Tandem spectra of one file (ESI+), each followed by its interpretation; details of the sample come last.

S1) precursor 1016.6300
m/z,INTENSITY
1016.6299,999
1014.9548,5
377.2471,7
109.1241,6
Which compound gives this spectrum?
Ion formula probably C50H87N7NaO13+. This scan alone may not settle the call. Retention time: 2.7 min.

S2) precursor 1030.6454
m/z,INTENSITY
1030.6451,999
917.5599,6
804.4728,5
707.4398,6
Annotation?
Tentatively Surfactin A, CC(C)CCCCCCCC1CC(=O)NC(CCC(=O)O)C(=O)NC(CC(C)C)C(=O)NC(CC(C)C)C(=O)NC(C(C)C)C(=O)NC(CC(=O)O)C(=O)NC(CC(C)C)C(=O)NC(CC(C)C)C(=O)O1 or a related isomer (C51H89N7O13, [M+Na]+). This scan alone may not settle the call. Confidence 0.53. Retention time: 2.7 min.
Candidates for C51H89N7O13 [M+Na]+, with the chance of each: Surfactin A, CC(C)CCCCCCCC1CC(=O)NC(CCC(=O)O)C(=O)NC(CC(C)C)C(=O)NC(CC(C)C)C(=O)NC(C(C)C)C(=O)NC(CC(=O)O)C(=O)NC(CC(C)C)C(=O)NC(CC(C)C)C(=O)O1, p=53% | something else, p=47%

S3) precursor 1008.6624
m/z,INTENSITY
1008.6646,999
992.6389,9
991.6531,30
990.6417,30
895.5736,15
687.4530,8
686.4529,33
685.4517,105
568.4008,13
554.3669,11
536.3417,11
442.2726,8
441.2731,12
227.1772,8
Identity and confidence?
Ion formula probably C51H90N7O13+. Confidence 0.56. Retention time: 2.7 min.
Candidates for C51H89N7O13 [M+H]+, with the chance of each: Surfactin A, CC(C)CCCCCCCC1CC(=O)NC(CCC(=O)O)C(=O)NC(CC(C)C)C(=O)NC(CC(C)C)C(=O)NC(C(C)C)C(=O)NC(CC(=O)O)C(=O)NC(CC(C)C)C(=O)NC(CC(C)C)C(=O)O1, p=14% | something else, p=86%
Peak formulas, by exact mass: m/z 1008.6646 C51H90N7O13+ precursor | m/z 990.6417 C51H88N7O12+ | m/z 227.1772 C17H23+

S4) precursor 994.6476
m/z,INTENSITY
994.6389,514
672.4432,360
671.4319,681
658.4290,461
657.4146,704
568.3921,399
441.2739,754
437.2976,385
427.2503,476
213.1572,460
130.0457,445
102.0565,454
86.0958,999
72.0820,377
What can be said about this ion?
Ion formula probably C50H88N7O13+. This scan alone may not settle the call. Confidence 0.72. Retention time: 2.8 min.
Candidates for C50H87N7O13 [M+H]+, with the chance of each: CCCCCCCCCC1CC(=O)NC(CCC(=O)O)C(=O)NC(CC(C)C)C(=O)NC(CC(C)C)C(=O)NC(C(C)C)C(=O)NC(CC(=O)O)C(=O)NC(CC(C)C)C(=O)NC(CC(C)C)C(=O)O1, p=13% | Lipopeptide NO, CC(C)CCCCCCC1CC(=O)NC(CCC(=O)O)C(=O)NC(CC(C)C)C(=O)NC(CC(C)C)C(=O)NC(C(C)C)C(=O)NC(CC(=O)O)C(=O)NC(CC(C)C)C(=O)NC(CC(C)C)C(=O)O1, p=8% | something else, p=79%
Peak formulas, by exact mass: m/z 994.6389 C50H88N7O13+ precursor | m/z 86.0958 C5H12N+ | m/z 72.0820 C4H10N+

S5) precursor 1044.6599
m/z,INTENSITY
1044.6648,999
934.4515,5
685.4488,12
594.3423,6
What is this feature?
Tentatively Surfactin B, CC(C)CCCCCCCCC1CC(=O)NC(CCC(=O)O)C(=O)NC(CC(C)C)C(=O)NC(CC(C)C)C(=O)NC(C(C)C)C(=O)NC(CC(=O)O)C(=O)NC(CC(C)C)C(=O)NC(CC(C)C)C(=O)O1 or a related isomer (C52H91N7O13, [M+Na]+). This scan alone may not settle the call. Confidence 0.67. Retention time: 2.8 min.
Candidates for C52H91N7O13 [M+Na]+, with the chance of each: Surfactin B, CC(C)CCCCCCCCC1CC(=O)NC(CCC(=O)O)C(=O)NC(CC(C)C)C(=O)NC(CC(C)C)C(=O)NC(C(C)C)C(=O)NC(CC(=O)O)C(=O)NC(CC(C)C)C(=O)NC(CC(C)C)C(=O)O1, p=11% | Surfactin, CCCCCCCCCCCC1CC(=O)NC(CCC(=O)O)C(=O)NC(CC(C)C)C(=O)NC(CC(C)C)C(=O)NC(C(C)C)C(=O)NC(CC(=O)O)C(=O)NC(CC(C)C)C(=O)NC(CC(C)C)C(=O)O1, p=6% | something else, p=83%

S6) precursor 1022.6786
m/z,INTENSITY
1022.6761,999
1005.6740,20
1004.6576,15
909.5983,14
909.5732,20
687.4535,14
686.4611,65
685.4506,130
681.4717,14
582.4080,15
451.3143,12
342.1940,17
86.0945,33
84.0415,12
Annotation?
Likely Surfactin B, CC(C)CCCCCCCCC1CC(=O)NC(CCC(=O)O)C(=O)NC(CC(C)C)C(=O)NC(CC(C)C)C(=O)NC(C(C)C)C(=O)NC(CC(=O)O)C(=O)NC(CC(C)C)C(=O)NC(CC(C)C)C(=O)O1 or a close isomer (C52H91N7O13, [M+H]+). Confidence 0.74. Retention time: 2.8 min.
Candidates for C52H91N7O13 [M+H]+, with the chance of each: Surfactin B, CC(C)CCCCCCCCC1CC(=O)NC(CCC(=O)O)C(=O)NC(CC(C)C)C(=O)NC(CC(C)C)C(=O)NC(C(C)C)C(=O)NC(CC(=O)O)C(=O)NC(CC(C)C)C(=O)NC(CC(C)C)C(=O)O1, p=23% | Surfactin, CCCCCCCCCCCC1CC(=O)NC(CCC(=O)O)C(=O)NC(CC(C)C)C(=O)NC(CC(C)C)C(=O)NC(C(C)C)C(=O)NC(CC(=O)O)C(=O)NC(CC(C)C)C(=O)NC(CC(C)C)C(=O)O1, p=4% | something else, p=73%
Peak formulas, by exact mass: m/z 1022.6761 C52H92N7O13+ precursor | m/z 1004.6576 C52H90N7O12+

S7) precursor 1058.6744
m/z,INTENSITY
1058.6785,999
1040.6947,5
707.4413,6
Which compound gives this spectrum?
Likely Surfactin C, CC(C)CCCCCCCCCC1CC(O)=NC(CCC(=O)O)C(O)=NC(CC(C)C)C(O)=NC(CC(C)C)C(O)=NC(C(C)C)C(O)=NC(CC(=O)O)C(O)=NC(CC(C)C)C(O)=NC(CC(C)C)C(=O)O1 or a close isomer (C53H93N7O13, [M+Na]+). Another ion of the same compound would help confirm this. Confidence 0.71. Retention time: 2.9 min.

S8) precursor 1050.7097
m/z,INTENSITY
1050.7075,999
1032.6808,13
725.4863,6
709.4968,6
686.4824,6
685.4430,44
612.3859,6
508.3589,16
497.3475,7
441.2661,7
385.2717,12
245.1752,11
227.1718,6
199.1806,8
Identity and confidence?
Likely Surfactin D, CC(C)CCCCCCCCCCC1CC(=O)NC(CCC(=O)O)C(=O)NC(CC(C)C)C(=O)NC(CC(C)C)C(=O)NC(C(C)C)C(=O)NC(CC(=O)O)C(=O)NC(CC(C)C)C(=O)NC(CC(C)C)C(=O)O1 or a close isomer (C54H95N7O13, [M+H]+). Likely class: Peptidomimetics. This scan alone may not settle the call. Confidence 0.74. Retention time: 2.9 min.
Candidates for C54H95N7O13 [M+H]+, with the chance of each: CCCCCCCCCCCCCC1CC(=O)NC(CCC(=O)O)C(=O)NC(CC(C)C)C(=O)NC(CC(C)C)C(=O)NC(C(C)C)C(=O)NC(CC(=O)O)C(=O)NC(CC(C)C)C(=O)NC(CC(C)C)C(=O)O1 (in silico), p=4% | Surfactin D, CC(C)CCCCCCCCCCC1CC(=O)NC(CCC(=O)O)C(=O)NC(CC(C)C)C(=O)NC(CC(C)C)C(=O)NC(C(C)C)C(=O)NC(CC(=O)O)C(=O)NC(CC(C)C)C(=O)NC(CC(C)C)C(=O)O1, p=3% | CCCC1NC(=O)C(CCC(=O)O)NC(=O)CC(CCCCCCCCCCCC(C)C)OC(=O)C(C(C)C)NC(=O)C(CC(C)C)NC(=O)C(CC(=O)O)NC(=O)C(CC(C)C)NC(=O)C(CC(C)C)NC1=O, p=3% | CCC(C)C1NC(=O)C(CC(C)C)NC(=O)C(CC(=O)O)NC(=O)C(C(C)C)NC(=O)C(CC(C)C)NC(=O)C(CC(C)C)NC(=O)C(CCC(=O)O)NC(=O)CC(CCCCCCCCCCC(C)C)OC1=O (in silico), p=3% | CCC(C)CCCCCCCCC1CC(=O)NC(CCC(=O)OC)C(=O)NC(CC(C)C)C(=O)NC(CC(C)C)C(=O)NC(C(C)C)C(=O)NC(CC(=O)O)C(=O)NC(CC(C)C)C(=O)NC(CC(C)C)C(=O)O1, p=3% | something else, p=84%
Peak formulas, by exact mass: m/z 1050.7075 C54H96N7O13+ precursor | m/z 199.1806 C11H23N2O+

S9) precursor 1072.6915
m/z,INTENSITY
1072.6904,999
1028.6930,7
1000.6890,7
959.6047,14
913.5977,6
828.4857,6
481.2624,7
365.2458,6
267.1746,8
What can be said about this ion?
Ion formula probably C54H95N7NaO13+. Confidence 0.55. Retention time: 2.9 min.
Candidates for C54H95N7O13 [M+Na]+, with the chance of each: Surfactin D, CC(C)CCCCCCCCCCC1CC(=O)NC(CCC(=O)O)C(=O)NC(CC(C)C)C(=O)NC(CC(C)C)C(=O)NC(C(C)C)C(=O)NC(CC(=O)O)C(=O)NC(CC(C)C)C(=O)NC(CC(C)C)C(=O)O1, p=11% | CCCC1NC(=O)C(CCC(=O)O)NC(=O)CC(CCCCCCCCCCCC(C)C)OC(=O)C(C(C)C)NC(=O)C(CC(C)C)NC(=O)C(CC(=O)O)NC(=O)C(CC(C)C)NC(=O)C(CC(C)C)NC1=O, p=4% | something else, p=85%
Peak formulas, by exact mass: m/z 1072.6904 C54H95N7NaO13+ precursor | m/z 1028.6930 C53H95N7NaO11+

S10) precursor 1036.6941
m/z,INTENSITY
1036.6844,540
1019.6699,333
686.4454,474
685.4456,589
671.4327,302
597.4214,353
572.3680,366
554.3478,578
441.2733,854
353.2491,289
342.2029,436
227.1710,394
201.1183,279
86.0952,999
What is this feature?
Ion C53H94N7O13+, likely [M+H]+ of C53H93N7O13; structure open. Likely class: Peptidomimetics. Confidence 0.74. Retention time: 2.9 min.
Peak formulas, by exact mass: m/z 1036.6844 C53H94N7O13+ precursor | m/z 1019.6699 C53H91N6O13+ | m/z 86.0952 C5H12N+

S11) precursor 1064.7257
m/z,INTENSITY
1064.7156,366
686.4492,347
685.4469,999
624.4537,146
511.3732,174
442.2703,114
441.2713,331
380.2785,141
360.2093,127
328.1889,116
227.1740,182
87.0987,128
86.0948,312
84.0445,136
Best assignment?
Ion formula probably C55H98N7O13+. The call may need more than this one scan. Confidence 0.56. Retention time: 3.0 min.
Candidates for C55H97N7O13 [M+H]+, with the chance of each: CC(C)CCCCCCCCCCCC1CC(=O)NC(CCC(=O)O)C(=O)NC(CC(C)C)C(=O)NC(CC(C)C)C(=O)NC(C(C)C)C(=O)NC(CC(=O)O)C(=O)NC(CC(C)C)C(=O)NC(CC(C)C)C(=O)O1 (in silico), p=7% | CCC(C)C1NC(=O)C(CC(C)C)NC(=O)C(CC(=O)O)NC(=O)C(CC(C)C)NC(=O)C(CC(C)C)NC(=O)C(CC(C)C)NC(=O)C(CCC(=O)O)NC(=O)CC(CCCCCCCCCCC(C)C)OC1=O, p=3% | Pumilacidin D, CC(C)CCCCCCCCCCCC1CC(O)=NC(CCC(=O)O)C(O)=NC(CC(C)C)C(O)=NC(CC(C)C)C(O)=NC(CC(C)C)C(O)=NC(CC(=O)O)C(O)=NC(CC(C)C)C(O)=NC(C(C)C)C(=O)O1, p=3% | something else, p=87%
Peak formulas, by exact mass: m/z 1064.7156 C55H98N7O13+ precursor | m/z 227.1740 C12H23N2O2+ | m/z 86.0948 C5H12N+ | m/z 84.0445 C4H6NO+

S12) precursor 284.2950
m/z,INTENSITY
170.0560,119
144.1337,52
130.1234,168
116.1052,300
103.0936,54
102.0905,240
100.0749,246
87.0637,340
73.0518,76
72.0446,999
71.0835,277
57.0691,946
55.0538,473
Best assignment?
Tentatively N,N-dimethylhexadecanamide, CCCCCCCCCCCCCCCC(=O)N(C)C or a related isomer (C18H37NO, [M+H]+). Likely class: Fatty Acyls. Confidence 0.62. Retention time: 3.2 min.
Candidates for C18H37NO [M+H]+, with the chance of each: N,N-dimethylhexadecanamide, CCCCCCCCCCCCCCCC(=O)N(C)C, p=62% | something else, p=38%
Peak formulas, by exact mass: m/z 130.1234 C7H16NO+ | m/z 116.1052 C6H14NO+ | m/z 102.0905 C5H12NO+ | m/z 100.0749 C5H10NO+ | m/z 72.0446 C3H6NO+ | m/z 57.0691 C4H9+ | m/z 55.0538 C4H7+

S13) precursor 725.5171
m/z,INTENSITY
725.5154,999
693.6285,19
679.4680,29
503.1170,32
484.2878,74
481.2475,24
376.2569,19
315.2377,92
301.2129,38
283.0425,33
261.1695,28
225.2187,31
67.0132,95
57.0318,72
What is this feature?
By mass alone: 57.0318 C3H5O+. No confident formula. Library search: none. Retention time: 3.4 min.

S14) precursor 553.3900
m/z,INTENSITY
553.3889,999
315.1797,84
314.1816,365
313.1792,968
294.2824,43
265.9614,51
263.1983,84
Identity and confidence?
Ion formula probably C30H58NaO5S+. Confidence 0.71. Retention time: 3.5 min.
Candidates for C30H58O5S [M+Na]+, with the chance of each: Didodecyl 3,3'-sulphinylbispropionate, CCCCCCCCCCCCOC(=O)CC[S+]([O-])CCC(=O)OCCCCCCCCCCCC, p=37% | something else, p=63%

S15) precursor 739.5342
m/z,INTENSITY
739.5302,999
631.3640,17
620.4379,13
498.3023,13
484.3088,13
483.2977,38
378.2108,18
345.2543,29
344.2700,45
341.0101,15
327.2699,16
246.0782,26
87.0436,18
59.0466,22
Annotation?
By mass alone: 87.0436 C4H7O2+. No confident formula. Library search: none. Retention time: 3.5 min.

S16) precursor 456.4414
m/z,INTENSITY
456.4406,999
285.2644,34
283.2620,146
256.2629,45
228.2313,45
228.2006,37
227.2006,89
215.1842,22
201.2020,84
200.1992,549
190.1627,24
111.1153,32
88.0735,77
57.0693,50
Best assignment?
Ion formula probably C28H58NO3+. Confidence 0.60. Retention time: 3.7 min.
Peak formulas, by exact mass: m/z 456.4406 C28H58NO3+ precursor | m/z 283.2620 C18H35O2+ | m/z 256.2629 C16H34NO+ | m/z 228.2313 C14H30NO+ | m/z 227.2006 C14H27O2+ | m/z 200.1992 C12H26NO+ | m/z 111.1153 C8H15+ | m/z 57.0693 C4H9+

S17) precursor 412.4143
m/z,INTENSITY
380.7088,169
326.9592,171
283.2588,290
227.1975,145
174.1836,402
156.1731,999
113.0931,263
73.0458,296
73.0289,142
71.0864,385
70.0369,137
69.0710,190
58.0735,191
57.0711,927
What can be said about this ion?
Ion formula probably C26H54NO2+. Confidence 0.57. Retention time: 3.7 min.
Peak formulas, by exact mass: m/z 227.1975 C14H27O2+ | m/z 174.1836 C10H24NO+ | m/z 156.1731 C10H22N+ | m/z 73.0289 C3H5O2+ | m/z 71.0864 C5H11+ | m/z 69.0710 C5H9+ | m/z 57.0711 C4H9+

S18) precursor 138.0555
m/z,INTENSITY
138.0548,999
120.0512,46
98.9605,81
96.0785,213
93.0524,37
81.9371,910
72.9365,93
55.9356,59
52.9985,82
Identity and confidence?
The ion is C7H8NO2+. This scan alone may not settle the call. Much of the strong signal is not assigned to this ion. Retention time: 4.0 min.

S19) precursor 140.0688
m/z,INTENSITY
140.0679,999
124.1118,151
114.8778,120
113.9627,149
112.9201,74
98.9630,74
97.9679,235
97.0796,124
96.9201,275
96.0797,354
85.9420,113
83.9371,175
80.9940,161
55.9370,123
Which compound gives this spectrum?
Ion formula probably C5H11NNaO2+. This scan alone may not settle the call. Retention time: 4.1 min.

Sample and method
Organism: Antarctic bacteria
Acquired on: Agilent QTOF
Study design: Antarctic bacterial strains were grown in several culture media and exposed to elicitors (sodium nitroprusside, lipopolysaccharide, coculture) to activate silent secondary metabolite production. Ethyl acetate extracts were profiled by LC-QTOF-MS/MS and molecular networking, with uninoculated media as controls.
Treatment: untreated control
Medium: M1
Data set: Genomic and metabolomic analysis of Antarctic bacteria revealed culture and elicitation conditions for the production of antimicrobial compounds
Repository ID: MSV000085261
